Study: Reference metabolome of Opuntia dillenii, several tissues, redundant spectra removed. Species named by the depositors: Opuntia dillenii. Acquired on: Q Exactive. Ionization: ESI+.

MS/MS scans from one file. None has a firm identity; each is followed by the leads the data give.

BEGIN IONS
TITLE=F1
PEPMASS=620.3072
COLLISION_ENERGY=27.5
360.155 100 C18H22N3O5+
320.160 48 C16H22N3O4+
187.075 45 C12H11O2+
207.076 45 C10H11N2O3+
120.081 44 C8H10N+
592.313 28 C32H42N5O6+ (CO lost)
507.224 26 C27H31N4O6+
84.045 20 C4H6NO+
86.097 20 C5H12N+
175.075 19 C11H11O2+
135.044 18 C8H7O2+
179.081 17 C9H11N2O2+
274.155 17 C15H20N3O2+
620.308 16 C33H42N5O7+ precursor
END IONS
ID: Ion formula probably C33H42N5O7+. (p = 0.86)

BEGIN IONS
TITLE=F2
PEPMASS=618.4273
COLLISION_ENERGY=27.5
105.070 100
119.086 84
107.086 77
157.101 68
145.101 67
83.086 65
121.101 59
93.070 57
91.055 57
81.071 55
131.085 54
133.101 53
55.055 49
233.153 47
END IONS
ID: Fragments with one fitting formula: 157.101 C12H13+, 145.101 C11H13+, 133.101 C10H13+, 131.085 C10H11+, 121.101 C9H13+, 119.086 C9H11+, 107.086 C8H11+, 105.070 C8H9+, 93.070 C7H9+, 91.055 C7H7+, 83.086 C6H11+. Often a marker: 91.055 (benzyl or tropylium); isomers are possible.

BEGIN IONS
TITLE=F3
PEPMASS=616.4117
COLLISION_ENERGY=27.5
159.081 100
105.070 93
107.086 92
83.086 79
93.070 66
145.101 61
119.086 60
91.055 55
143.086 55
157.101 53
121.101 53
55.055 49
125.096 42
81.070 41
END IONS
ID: Candidate ion formulas, none certain: C36H59NO5P+ 0.17. Fragments with one fitting formula: 157.101 C12H13+, 145.101 C11H13+, 143.086 C11H11+, 125.096 C8H13O+, 121.101 C9H13+, 119.086 C9H11+, 107.086 C8H11+, 105.070 C8H9+, 93.070 C7H9+, 91.055 C7H7+, 83.086 C6H11+, 81.070 C6H9+. Often a marker: 91.055 (benzyl or tropylium); isomers are possible.

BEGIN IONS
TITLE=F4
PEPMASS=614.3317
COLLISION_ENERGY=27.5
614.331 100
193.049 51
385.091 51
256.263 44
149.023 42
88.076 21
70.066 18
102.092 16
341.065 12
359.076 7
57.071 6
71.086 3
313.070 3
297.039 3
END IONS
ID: Candidate ion formulas, none certain: C34H48NO9+ 0.77. Under C34H48NO9+: assigned ions: 385.091 C20H17O8+, 359.076 C18H15O8+, 341.065 C18H13O7+, 297.039 C16H9O6+, 256.263 C16H34NO+, 193.049 C10H9O4+, 149.023 C8H5O3+, 71.086 C5H11+, 57.071 C4H9+.

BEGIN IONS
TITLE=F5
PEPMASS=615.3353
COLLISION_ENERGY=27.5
615.335 100 C29H52NaO12+ precursor
289.053 38 C9H14NaO9+
571.343 16
597.326 13 C29H50NaO11+ (H2O lost)
245.063 11 C8H14NaO7+
367.283 9 C20H40NaO4+
291.196 4 C18H27O3+
349.269 4
81.071 4 C6H9+
579.315 4
91.055 4 C7H7+
203.053 4 C6H12NaO6+
409.279 4
70.066 3
END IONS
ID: Ion formula probably C29H52NaO12+. The call may need more than this one scan. (p = 0.65)

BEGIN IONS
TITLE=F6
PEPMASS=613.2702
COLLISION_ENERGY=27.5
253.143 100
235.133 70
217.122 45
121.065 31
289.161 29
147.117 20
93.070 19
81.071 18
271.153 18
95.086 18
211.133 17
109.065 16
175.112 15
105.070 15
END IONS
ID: Fragments with one fitting formula: 147.117 C11H15+, 121.065 C8H9O+, 109.065 C7H9O+, 105.070 C8H9+, 95.086 C7H11+, 93.070 C7H9+.

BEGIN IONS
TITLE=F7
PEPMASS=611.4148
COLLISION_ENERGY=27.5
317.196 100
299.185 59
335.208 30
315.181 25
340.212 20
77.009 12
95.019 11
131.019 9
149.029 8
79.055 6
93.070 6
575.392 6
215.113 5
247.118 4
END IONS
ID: Fragments with one fitting formula: 93.070 C7H9+, 79.055 C6H7+.

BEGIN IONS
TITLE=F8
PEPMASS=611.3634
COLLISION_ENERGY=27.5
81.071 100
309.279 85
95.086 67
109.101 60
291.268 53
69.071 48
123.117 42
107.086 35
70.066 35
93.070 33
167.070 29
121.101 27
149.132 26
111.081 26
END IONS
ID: Fragments with one fitting formula: 149.132 C11H17+, 123.117 C9H15+, 121.101 C9H13+, 111.081 C7H11O+, 109.101 C8H13+, 107.086 C8H11+, 95.086 C7H11+, 93.070 C7H9+, 81.071 C6H9+.

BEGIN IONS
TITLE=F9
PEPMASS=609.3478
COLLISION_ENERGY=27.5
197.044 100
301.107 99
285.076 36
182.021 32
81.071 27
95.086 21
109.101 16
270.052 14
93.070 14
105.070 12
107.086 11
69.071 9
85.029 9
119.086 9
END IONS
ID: Fragments with one fitting formula: 119.086 C9H11+, 109.101 C8H13+, 107.086 C8H11+, 105.070 C8H9+, 95.086 C7H11+, 93.070 C7H9+.

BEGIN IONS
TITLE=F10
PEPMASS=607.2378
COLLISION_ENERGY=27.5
167.070 100 C9H11O3+
341.138 47 C20H21O5+
175.075 47 C11H11O2+
353.138 24 C21H21O5+
187.075 24 C12H11O2+
321.112 21 C20H17O4+
85.029 21 C4H5O2+
340.130 20
326.114 20
352.130 19 C21H20O5+•
199.075 18 C13H11O2+
161.059 16 C10H9O2+
309.112 15 C19H17O4+
193.086 14 C11H13O3+
END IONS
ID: Tentatively Woorenoside II, COc1cc(C2Oc3c(OC)cc(C=CCOC4OC(CO)C(O)C(O)C4O)cc3C2COC(C)=O)cc(OC)c1OC or a related isomer (C30H38O13, [M+H]+). Likely class: 2-arylbenzofuran flavonoids. (p = 0.51)

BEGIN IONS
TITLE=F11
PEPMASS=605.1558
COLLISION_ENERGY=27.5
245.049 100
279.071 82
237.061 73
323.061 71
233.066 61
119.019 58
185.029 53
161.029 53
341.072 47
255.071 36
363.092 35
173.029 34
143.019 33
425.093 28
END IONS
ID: Precursor loses C6H12O6 to 425.093.

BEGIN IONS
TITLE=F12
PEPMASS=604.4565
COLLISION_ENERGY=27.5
291.195 100 C18H27O3+
81.070 49 C6H9+
67.055 31 C5H7+
79.055 30 C6H7+
273.186 29 C18H25O2+
55.055 26 C4H7+
93.070 24 C7H9+
119.086 21 C9H11+
97.102 21 C7H13+
83.086 20 C6H11+
95.049 19 C6H7O+
105.070 18 C8H9+
91.055 18 C7H7+
189.112 17 C9H17O4+
END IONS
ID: C36H62NO6+; most likely C36H58O6 as [M+NH4]+. No structure assigned. (p = 0.81)

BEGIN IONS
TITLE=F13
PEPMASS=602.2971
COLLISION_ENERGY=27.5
187.112 100 C13H15O+
120.081 99 C8H10N+
124.039 46 C6H6NO2+
191.082 45 C10H11N2O2+
351.206 40 C22H27N2O2+
396.228 29 C23H30N3O3+
602.297 27 C33H40N5O6+ precursor
207.077 27 C10H11N2O3+
204.138 26 C13H18NO+
163.087 25 C9H11N2O+
285.159 25 C17H21N2O2+
84.081 18 C5H10N+
121.065 17 C8H9O+
221.164 10 C13H21N2O+
END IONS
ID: C33H40N5O6+; most likely C33H39N5O6 as [M+H]+. No structure assigned. (p = 0.73)

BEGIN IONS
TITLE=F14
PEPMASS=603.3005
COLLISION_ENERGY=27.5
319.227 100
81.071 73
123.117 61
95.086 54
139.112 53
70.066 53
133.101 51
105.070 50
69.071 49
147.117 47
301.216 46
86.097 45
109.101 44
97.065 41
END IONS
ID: Fragments with one fitting formula: 147.117 C11H15+, 139.112 C9H15O+, 133.101 C10H13+, 123.117 C9H15+, 109.101 C8H13+, 105.070 C8H9+, 97.065 C6H9O+, 95.086 C7H11+, 86.097 C5H12N+, 81.071 C6H9+. Often a marker: 86.097 (leucine or isoleucine immonium); isomers are possible.

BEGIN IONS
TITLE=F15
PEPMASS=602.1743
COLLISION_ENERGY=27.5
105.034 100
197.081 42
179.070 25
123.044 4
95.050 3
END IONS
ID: Candidate ion formulas, none certain: C22H36NO16S+ 0.10.

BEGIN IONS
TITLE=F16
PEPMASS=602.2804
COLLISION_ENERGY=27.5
167.070 100 C9H11O3+
405.191 23 C22H29O7+
193.086 16 C11H13O3+
355.154 13
163.075 12 C10H11O2+
387.180 11
107.050 7 C7H7O+
131.049 6 C9H7O+
161.060 6 C10H9O2+
133.065 5 C9H9O+
123.044 5 C7H7O2+
105.070 5 C8H9+
181.086 4 C10H13O3+
151.075 4 C9H11O2+
END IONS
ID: Tentatively COc1cc(CC(CO)C(COC2OC(CO)C(O)C(O)C2O)Cc2cc(OC)c(O)c(OC)c2)cc(OC)c1O or a related isomer (C28H40O13, [M+NH4]+). Likely class: Lignan glycosides. (p = 0.51).
Structure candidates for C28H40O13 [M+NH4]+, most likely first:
- COc1cc(CC(CO)C(COC2OC(CO)C(O)C(O)C2O)Cc2cc(OC)c(O)c(OC)c2)cc(OC)c1O (0.23)
- COCC(Cc1cc(OC)c(O)c(OC)c1)C(COC1OC(CO)C(O)C(O)C1O)Cc1cc(O)c(O)c(OC)c1 (0.04)
- COc1cc(CC(CO)C(CO)Cc2cc(OC)c(OC3OC(CO)C(O)C(O)C3O)c(OC)c2)cc(OC)c1O (0.03)
- not listed (0.70)

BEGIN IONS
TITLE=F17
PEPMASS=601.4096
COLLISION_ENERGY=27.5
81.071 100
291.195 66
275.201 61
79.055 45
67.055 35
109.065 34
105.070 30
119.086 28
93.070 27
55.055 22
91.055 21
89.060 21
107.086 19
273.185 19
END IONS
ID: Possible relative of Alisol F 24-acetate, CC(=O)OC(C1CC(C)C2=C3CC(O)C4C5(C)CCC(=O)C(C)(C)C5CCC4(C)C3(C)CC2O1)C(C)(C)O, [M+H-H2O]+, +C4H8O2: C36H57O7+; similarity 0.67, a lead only. Fragments with one fitting formula: 119.086 C9H11+, 109.065 C7H9O+, 107.086 C8H11+, 105.070 C8H9+, 93.070 C7H9+, 91.055 C7H7+, 89.060 C4H9O2+, 81.071 C6H9+. Often a marker: 91.055 (benzyl or tropylium), 89.060 (polyethylene glycol unit); isomers are possible.

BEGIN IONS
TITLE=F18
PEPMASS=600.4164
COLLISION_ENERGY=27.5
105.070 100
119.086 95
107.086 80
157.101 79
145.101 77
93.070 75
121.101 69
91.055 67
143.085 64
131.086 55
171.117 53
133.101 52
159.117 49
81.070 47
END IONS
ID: Candidate ion formulas, none certain: C36H59NO4P+ 0.09. Fragments with one fitting formula: 171.117 C13H15+, 159.117 C12H15+, 157.101 C12H13+, 145.101 C11H13+, 143.085 C11H11+, 133.101 C10H13+, 131.086 C10H11+, 121.101 C9H13+, 119.086 C9H11+, 107.086 C8H11+, 105.070 C8H9+, 93.070 C7H9+, 91.055 C7H7+, 81.070 C6H9+. Often a marker: 91.055 (benzyl or tropylium); isomers are possible.

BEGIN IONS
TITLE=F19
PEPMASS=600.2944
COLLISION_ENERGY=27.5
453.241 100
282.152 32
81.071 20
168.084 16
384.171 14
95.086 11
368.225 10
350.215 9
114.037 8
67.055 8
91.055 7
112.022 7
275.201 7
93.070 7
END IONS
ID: Candidate ion formulas, none certain: C28H46N3O9S+ 0.29. Fragments with one fitting formula: 95.086 C7H11+, 93.070 C7H9+, 91.055 C7H7+, 81.071 C6H9+.

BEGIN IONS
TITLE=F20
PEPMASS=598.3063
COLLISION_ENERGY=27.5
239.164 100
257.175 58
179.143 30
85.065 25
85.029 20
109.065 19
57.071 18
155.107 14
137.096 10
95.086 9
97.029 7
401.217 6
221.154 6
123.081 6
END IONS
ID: Candidate ion formulas, none certain: C26H48NO14+ 0.76. If right, neutral C26H44O14, [M+NH4]+. Under C26H48NO14+: main product ions: 401.217 C20H33O8+, 257.175 C14H25O4+, 239.164 C14H23O3+, 221.154 C14H21O2+, 179.143 C12H19O+, 155.107 C9H15O2+, 137.096 C9H13O+, 123.081 C8H11O+, 109.065 C7H9O+, 97.029 C5H5O2+, 95.086 C7H11+, 85.065 C5H9O+, 85.029 C4H5O2+, 57.071 C4H9+.

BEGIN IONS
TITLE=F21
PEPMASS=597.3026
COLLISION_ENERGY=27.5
337.273 100 C21H37O3+
81.070 31 C6H9+
67.055 30 C5H7+
98.985 29 H4O4P+
95.086 21 C7H11+
69.071 16 C5H9+
79.055 11 C6H7+
93.070 10 C7H9+
83.086 10 C6H11+
55.055 10 C4H7+
261.037 9 C6H14O9P+
81.034 9 C5H5O+
57.034 9 C3H5O+
109.029 8 C6H5O2+
END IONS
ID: Tentatively the lipid LPI 18:2 (C27H49O12P, [M+H]+). (p = 0.59)

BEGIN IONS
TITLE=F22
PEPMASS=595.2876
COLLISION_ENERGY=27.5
335.258 100 C21H35O3+
67.055 35 C5H7+
81.070 30 C6H9+
95.086 29 C7H11+
98.985 26 H4O4P+
93.070 19 C7H9+
79.055 17 C6H7+
81.034 14 C5H5O+
91.055 11 C7H7+
107.086 11 C8H11+
261.037 10 C6H14O9P+
109.102 9 C8H13+
69.071 9 C5H9+
109.029 9 C6H5O2+
END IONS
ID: Probably LPI 18:3, C27H47O12P, as [M+H]+. (p = 0.70)

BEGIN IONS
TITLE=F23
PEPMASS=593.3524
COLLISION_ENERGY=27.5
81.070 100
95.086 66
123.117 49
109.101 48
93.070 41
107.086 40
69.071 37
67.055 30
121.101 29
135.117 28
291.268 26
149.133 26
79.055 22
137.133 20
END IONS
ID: Fragments with one fitting formula: 149.133 C11H17+, 137.133 C10H17+, 135.117 C10H15+, 123.117 C9H15+, 121.101 C9H13+, 109.101 C8H13+, 107.086 C8H11+, 95.086 C7H11+, 93.070 C7H9+, 81.070 C6H9+, 79.055 C6H7+.

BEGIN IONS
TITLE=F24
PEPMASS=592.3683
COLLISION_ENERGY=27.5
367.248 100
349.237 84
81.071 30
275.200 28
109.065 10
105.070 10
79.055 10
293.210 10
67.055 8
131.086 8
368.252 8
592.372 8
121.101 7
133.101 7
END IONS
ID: Fragments with one fitting formula: 133.101 C10H13+, 121.101 C9H13+, 109.065 C7H9O+, 105.070 C8H9+, 81.071 C6H9+.

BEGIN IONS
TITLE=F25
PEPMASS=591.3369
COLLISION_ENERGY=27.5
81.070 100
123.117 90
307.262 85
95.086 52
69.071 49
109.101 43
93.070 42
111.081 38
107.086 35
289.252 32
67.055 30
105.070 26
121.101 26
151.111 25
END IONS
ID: Fragments with one fitting formula: 151.111 C10H15O+, 123.117 C9H15+, 121.101 C9H13+, 111.081 C7H11O+, 109.101 C8H13+, 107.086 C8H11+, 105.070 C8H9+, 95.086 C7H11+, 93.070 C7H9+, 81.070 C6H9+.

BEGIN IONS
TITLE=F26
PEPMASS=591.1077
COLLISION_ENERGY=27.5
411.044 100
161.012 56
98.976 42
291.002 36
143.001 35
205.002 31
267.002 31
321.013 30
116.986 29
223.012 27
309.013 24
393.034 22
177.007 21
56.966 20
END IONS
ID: Precursor loses C6H12O6 to 411.044, C12H20O10 to 267.002.

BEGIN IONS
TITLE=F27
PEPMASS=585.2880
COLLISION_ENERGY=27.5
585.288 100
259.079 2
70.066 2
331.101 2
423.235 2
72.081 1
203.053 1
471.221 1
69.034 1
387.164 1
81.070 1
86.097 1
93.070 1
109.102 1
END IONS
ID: Precursor loses C6H10O5 to 423.235. Fragments with one fitting formula: 109.102 C8H13+, 93.070 C7H9+, 86.097 C5H12N+, 81.070 C6H9+. Often a marker: 86.097 (leucine or isoleucine immonium); isomers are possible.

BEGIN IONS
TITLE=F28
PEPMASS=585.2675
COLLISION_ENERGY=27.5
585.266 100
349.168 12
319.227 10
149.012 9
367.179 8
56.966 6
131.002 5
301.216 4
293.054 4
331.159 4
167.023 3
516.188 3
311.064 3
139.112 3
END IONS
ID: Fragments with one fitting formula: 139.112 C9H15O+.

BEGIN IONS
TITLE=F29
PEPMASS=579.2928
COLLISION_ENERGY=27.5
98.985 100 H4O4P+
155.010 93 C3H8O5P+
337.273 67 C21H37O3+
81.071 52 C6H9+
67.055 51 C5H7+
95.086 49 C7H11+
263.237 30 C18H31O+
109.101 21 C8H13+
79.055 16 C6H7+
93.070 16 C7H9+
245.227 15 C18H29+
69.071 15 C5H9+
81.034 14 C5H5O+
55.055 14 C4H7+
END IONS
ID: Ion formula probably C27H48O11P+. Likely class: Glycerophospholipids. (p = 0.81)
